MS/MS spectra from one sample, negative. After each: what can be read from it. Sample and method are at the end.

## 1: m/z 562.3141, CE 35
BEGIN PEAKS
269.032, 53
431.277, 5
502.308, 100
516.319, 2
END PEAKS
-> Ranked ion formulas (unconfirmed): C27H49NO9P-, score 0.87. Top candidate: [M-H]- of C27H50NO9P. The spectrum may be mixed. Eluted at 77.6 min.

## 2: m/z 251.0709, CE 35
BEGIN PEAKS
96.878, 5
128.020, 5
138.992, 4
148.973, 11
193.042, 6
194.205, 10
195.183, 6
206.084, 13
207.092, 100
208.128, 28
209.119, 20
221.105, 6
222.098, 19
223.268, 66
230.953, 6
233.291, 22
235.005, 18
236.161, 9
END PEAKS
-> The ion is C16H11O3-. A better scan would help confirm this. Eluted at 77.7 min.

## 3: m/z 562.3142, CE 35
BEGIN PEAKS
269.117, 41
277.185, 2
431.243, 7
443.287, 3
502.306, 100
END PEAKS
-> Ranked ion formulas (unconfirmed): C29H44N3O8-, score 0.10. Eluted at 77.7 min.

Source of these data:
Listed for the study as a whole: Petroselinum crispum, blank sample
MS platform: LTQ-FT (Thermo Fisher Scientific)
Run details: treatment: cultivation shelf grown; organism: Petroselinum crispum; cultivar: Paramount; tissue: root
Study: LC-MS analysis of parsley
